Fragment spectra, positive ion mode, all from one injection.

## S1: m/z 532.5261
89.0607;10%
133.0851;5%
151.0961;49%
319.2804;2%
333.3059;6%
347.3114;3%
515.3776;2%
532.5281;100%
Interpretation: Likely formula C32H66O4 ([M+NH4]+, ion C32H70NO4+). RT 469 s.
Ranked candidates for C32H66O4 [M+NH4]+: 2-[2-(2-hexacosoxyethoxy)ethoxy]ethanol, CCCCCCCCCCCCCCCCCCCCCCCCCCOCCOCCOCCO, p=0.37; 1-[2-[2-(2-tridecoxyethoxy)ethoxy]ethoxy]tridecane, CCCCCCCCCCCCCOCCOCCOCCOCCCCCCCCCCCCC, p=0.12; other, p=0.51
Annotated peaks: m/z 532.5281 precursor; m/z 151.0961 C6H15O4+

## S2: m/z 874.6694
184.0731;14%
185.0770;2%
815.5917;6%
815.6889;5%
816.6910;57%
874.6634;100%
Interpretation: Ion formula probably C52H93NO7P+. RT 470 s.

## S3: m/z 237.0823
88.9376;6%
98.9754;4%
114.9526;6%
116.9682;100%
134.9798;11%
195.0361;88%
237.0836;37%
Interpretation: Reads as calcium adduct ion (CaC8H21O3S+). RT 477 s.

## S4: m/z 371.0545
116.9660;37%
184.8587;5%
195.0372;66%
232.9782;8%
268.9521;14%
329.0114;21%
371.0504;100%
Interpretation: Reads as metal adduct ion. RT 479 s.

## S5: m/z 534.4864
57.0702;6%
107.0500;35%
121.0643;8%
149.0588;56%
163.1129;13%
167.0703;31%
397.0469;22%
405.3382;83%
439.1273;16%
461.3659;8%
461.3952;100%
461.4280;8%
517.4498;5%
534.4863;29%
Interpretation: Fragments with one fitting formula: 163.1129 C11H15O+, 107.0500 C7H7O+, 57.0702 C4H9+. No confident formula. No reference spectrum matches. RT 479 s.

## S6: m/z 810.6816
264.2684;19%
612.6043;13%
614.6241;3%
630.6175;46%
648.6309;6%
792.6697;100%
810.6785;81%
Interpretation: Tentatively the lipid HexCer 42:2;O2 (C48H91NO8, [M+H]+). RT 480 s.
Annotated peaks: m/z 810.6785 precursor; m/z 792.6697 C48H90NO7+ (H2O lost); m/z 648.6309 C42H82NO3+; m/z 630.6175 C42H80NO2+; m/z 264.2684 C18H34N+

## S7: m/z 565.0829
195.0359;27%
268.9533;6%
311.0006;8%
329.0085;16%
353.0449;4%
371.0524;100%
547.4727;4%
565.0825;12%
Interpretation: Formula candidates: C19H28NaO14P2+, score 0.14. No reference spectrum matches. RT 482 s.

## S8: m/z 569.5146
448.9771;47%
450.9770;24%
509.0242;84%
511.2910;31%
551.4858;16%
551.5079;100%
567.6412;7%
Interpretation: Ion formula probably C35H69O5+. RT 482 s.

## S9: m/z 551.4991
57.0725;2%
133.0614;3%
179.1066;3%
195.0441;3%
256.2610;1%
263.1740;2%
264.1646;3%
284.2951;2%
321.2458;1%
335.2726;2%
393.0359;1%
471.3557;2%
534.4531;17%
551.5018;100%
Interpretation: Ion formula probably C35H67O4+. This ion alone may not settle the call. RT 484 s.

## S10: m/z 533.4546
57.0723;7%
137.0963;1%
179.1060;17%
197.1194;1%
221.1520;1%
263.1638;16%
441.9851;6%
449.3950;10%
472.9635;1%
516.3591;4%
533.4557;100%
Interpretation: Ion formula probably C34H61O4+. This scan alone may not settle the call. RT 487 s.
Annotated peaks: m/z 533.4557 precursor; m/z 263.1638 C16H23O3+; m/z 179.1060 C11H15O2+; m/z 137.0963 C9H13O+

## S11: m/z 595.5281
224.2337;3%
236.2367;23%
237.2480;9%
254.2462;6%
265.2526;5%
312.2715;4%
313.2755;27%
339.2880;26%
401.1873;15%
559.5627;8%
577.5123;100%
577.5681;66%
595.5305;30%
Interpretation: Ion formula probably C37H71O5+. This scan alone may not settle the call. RT 487 s.

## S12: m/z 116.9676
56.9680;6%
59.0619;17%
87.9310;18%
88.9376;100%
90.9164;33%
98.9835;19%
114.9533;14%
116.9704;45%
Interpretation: Reads as inorganic or metal-containing ion. RT 489 s.

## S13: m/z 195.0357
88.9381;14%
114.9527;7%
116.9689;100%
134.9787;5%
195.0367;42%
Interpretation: Reads as inorganic or metal-containing ion. RT 489 s.

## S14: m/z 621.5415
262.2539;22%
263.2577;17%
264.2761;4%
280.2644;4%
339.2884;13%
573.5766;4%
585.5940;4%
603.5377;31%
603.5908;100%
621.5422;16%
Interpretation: Ion formula probably C39H73O5+. Much of the strong signal is not assigned to this ion. RT 490 s.

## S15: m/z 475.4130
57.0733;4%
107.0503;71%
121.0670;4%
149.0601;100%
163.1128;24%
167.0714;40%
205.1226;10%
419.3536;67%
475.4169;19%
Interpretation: [M+H]+ of C31H54O3; a weak lead is octadecyl 3-(3-tert-butyl-4-hydroxyphenyl)propanoate, CCCCCCCCCCCCCCCCCCOC(=O)CCc1ccc(O)c(C(C)(C)C)c1 or something close to it. Class: Fatty Acyls. RT 494 s.
Ranked candidates for C31H54O3 [M+H]+: octadecyl 3-(3-tert-butyl-4-hydroxyphenyl)propanoate, CCCCCCCCCCCCCCCCCCOC(=O)CCc1ccc(O)c(C(C)(C)C)c1, p=0.58; tetradecyl 3-(3,5-ditert-butyl-4-hydroxyphenyl)propanoate, CCCCCCCCCCCCCCOC(=O)CCc1cc(C(C)(C)C)c(O)c(C(C)(C)C)c1, p=0.06; octadecan-2-yl 3-(3-tert-butyl-4-hydroxyphenyl)propanoate, CCCCCCCCCCCCCCCCC(C)OC(=O)CCc1ccc(O)c(C(C)(C)C)c1, p=0.04; octadecyl 3-(2-tert-butyl-4-hydroxyphenyl)propanoate, CCCCCCCCCCCCCCCCCCOC(=O)CCc1ccc(O)cc1C(C)(C)C, p=0.04; other, p=0.28
Annotated peaks: m/z 475.4169 precursor; m/z 419.3536 C27H47O3+ (C4H8 lost); m/z 205.1226 C13H17O2+; m/z 167.0714 C9H11O3+; m/z 163.1128 C11H15O+; m/z 149.0601 C9H9O2+; m/z 107.0503 C7H7O+

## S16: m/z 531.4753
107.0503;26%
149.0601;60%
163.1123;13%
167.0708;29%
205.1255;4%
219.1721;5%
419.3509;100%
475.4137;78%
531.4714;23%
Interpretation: Likely Irganox 1076, CCCCCCCCCCCCCCCCCCOC(=O)CCc1cc(C(C)(C)C)c(O)c(C(C)(C)C)c1 or a close isomer (C35H62O3, [M+H]+). Class: Fatty Acyls. RT 494 s.
Ranked candidates for C35H62O3 [M+H]+: Irganox 1076, CCCCCCCCCCCCCCCCCCOC(=O)CCc1cc(C(C)(C)C)c(O)c(C(C)(C)C)c1, p=0.77; other, p=0.23
Annotated peaks: m/z 475.4137 C31H55O3+ (C4H8 lost); m/z 419.3509 C27H47O3+; m/z 167.0708 C9H11O3+; m/z 163.1123 C11H15O+; m/z 149.0601 C9H9O2+; m/z 107.0503 C7H7O+

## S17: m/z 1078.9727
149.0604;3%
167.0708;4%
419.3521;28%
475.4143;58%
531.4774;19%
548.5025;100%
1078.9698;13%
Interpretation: Ion formula probably C70H128NO6+. This ion alone may not settle the call. Much of the strong signal is not assigned to this ion. RT 496 s.

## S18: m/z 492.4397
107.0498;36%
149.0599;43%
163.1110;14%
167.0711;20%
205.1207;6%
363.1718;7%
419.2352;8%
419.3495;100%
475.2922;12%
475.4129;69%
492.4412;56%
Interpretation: Composition C31H58NO3+; not identified further. Class: Fatty Acyls. RT 497 s.
Annotated peaks: m/z 492.4412 precursor; m/z 475.4129 C31H55O3+ (NH3 lost); m/z 167.0711 C9H11O3+; m/z 163.1110 C11H15O+; m/z 149.0599 C9H9O2+; m/z 107.0498 C7H7O+

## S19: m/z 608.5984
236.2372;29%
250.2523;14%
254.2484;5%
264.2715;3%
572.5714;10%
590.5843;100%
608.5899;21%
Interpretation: Tentatively the lipid Cer 39:1;O2 (C39H77NO3, [M+H]+). RT 500 s.
Annotated peaks: m/z 590.5843 C39H76NO2+ (H2O lost); m/z 254.2484 C16H32NO+; m/z 250.2523 C17H32N+; m/z 236.2372 C16H30N+

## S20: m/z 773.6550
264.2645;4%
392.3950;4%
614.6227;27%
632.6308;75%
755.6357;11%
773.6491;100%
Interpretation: Tentatively the lipid PE-Cer 42:1;O2 (C44H89N2O6P, [M+H]+). RT 501 s.
Annotated peaks: m/z 773.6491 precursor; m/z 614.6227 C42H80NO+

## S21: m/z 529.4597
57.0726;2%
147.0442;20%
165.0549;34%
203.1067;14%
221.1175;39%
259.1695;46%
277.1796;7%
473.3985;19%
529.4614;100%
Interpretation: [M+H]+ of C35H60O3; a weak lead is CCCCCCCCCCCCCCCCCCOC(=O)C=Cc1cc(C(C)(C)C)c(O)c(C(C)(C)C)c1 or something close to it. Class: Fatty Acyls. RT 505 s.
Ranked candidates for C35H60O3 [M+H]+: CCCCCCCCCCCCCCCCCCOC(=O)C=Cc1cc(C(C)(C)C)c(O)c(C(C)(C)C)c1, p=0.69; other, p=0.31
Annotated peaks: m/z 529.4614 precursor; m/z 473.3985 C31H53O3+ (C4H8 lost); m/z 277.1796 C17H25O3+; m/z 259.1695 C17H23O2+; m/z 221.1175 C13H17O3+; m/z 203.1067 C13H15O2+; m/z 165.0549 C9H9O3+; m/z 147.0442 C9H7O2+

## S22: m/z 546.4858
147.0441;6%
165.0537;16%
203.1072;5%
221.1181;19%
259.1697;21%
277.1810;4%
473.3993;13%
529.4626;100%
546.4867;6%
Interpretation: [M+NH4]+ of C35H60O3; a weak lead is CCCCCCCCCCCCCCCCCCOC(=O)C=Cc1cc(C(C)(C)C)c(O)c(C(C)(C)C)c1 or something close to it. RT 507 s.
Ranked candidates for C35H60O3 [M+NH4]+: CCCCCCCCCCCCCCCCCCOC(=O)C=Cc1cc(C(C)(C)C)c(O)c(C(C)(C)C)c1, p=0.67; other, p=0.33
Annotated peaks: m/z 546.4867 precursor; m/z 529.4626 C35H61O3+ (NH3 lost); m/z 473.3993 C31H53O3+ (C4H11N lost); m/z 277.1810 C17H25O3+; m/z 259.1697 C17H23O2+; m/z 221.1181 C13H17O3+; m/z 203.1072 C13H15O2+; m/z 147.0441 C9H7O2+

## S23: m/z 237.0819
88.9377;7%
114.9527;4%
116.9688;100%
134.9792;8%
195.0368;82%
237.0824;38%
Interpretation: Reads as calcium adduct ion (CaC8H21O3S+). RT 510 s.

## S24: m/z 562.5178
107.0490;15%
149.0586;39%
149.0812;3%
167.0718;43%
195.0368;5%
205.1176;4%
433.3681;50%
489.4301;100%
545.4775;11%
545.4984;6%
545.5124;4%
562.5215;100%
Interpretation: Likely formula C36H64O3 ([M+NH4]+, ion C36H68NO3+). Class: Fatty Acyls. RT 510 s.
Ranked candidates for C36H64O3 [M+NH4]+: nonadecyl 3-(3,5-ditert-butyl-4-hydroxyphenyl)propanoate, CCCCCCCCCCCCCCCCCCCOC(=O)CCc1cc(C(C)(C)C)c(O)c(C(C)(C)C)c1 (in silico), p=0.15; other, p=0.85
Annotated peaks: m/z 562.5215 precursor; m/z 489.4301 C32H57O3+ (C4H11N lost); m/z 433.3681 C28H49O3+; m/z 167.0718 C9H11O3+; m/z 107.0490 C7H7O+

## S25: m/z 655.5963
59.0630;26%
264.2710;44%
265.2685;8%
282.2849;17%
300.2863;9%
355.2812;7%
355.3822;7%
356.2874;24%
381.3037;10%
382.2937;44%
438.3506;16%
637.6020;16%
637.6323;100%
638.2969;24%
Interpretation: Ion formula probably C39H79N2O5+. This scan alone may not settle the call. RT 513 s.

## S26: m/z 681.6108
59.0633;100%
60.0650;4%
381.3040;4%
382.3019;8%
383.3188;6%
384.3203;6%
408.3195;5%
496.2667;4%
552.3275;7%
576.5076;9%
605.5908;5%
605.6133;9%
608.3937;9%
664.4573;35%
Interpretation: Ion formula probably C41H81N2O5+. This scan alone may not settle the call. RT 513 s.

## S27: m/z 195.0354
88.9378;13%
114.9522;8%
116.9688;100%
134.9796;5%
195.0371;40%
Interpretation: Reads as inorganic or metal-containing ion. RT 515 s.

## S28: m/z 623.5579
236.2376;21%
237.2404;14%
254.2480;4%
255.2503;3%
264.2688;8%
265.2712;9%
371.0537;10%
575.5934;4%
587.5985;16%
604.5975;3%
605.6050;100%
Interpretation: Composition C39H75O5+; not identified further. Much of the strong signal is not assigned to this ion. RT 515 s.

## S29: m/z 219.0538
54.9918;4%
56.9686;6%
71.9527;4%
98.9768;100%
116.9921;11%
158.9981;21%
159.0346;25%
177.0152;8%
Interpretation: Reads as metal adduct ion. RT 520 s.

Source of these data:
This injection: run type: pooled QC; method: positive ion mode
Project: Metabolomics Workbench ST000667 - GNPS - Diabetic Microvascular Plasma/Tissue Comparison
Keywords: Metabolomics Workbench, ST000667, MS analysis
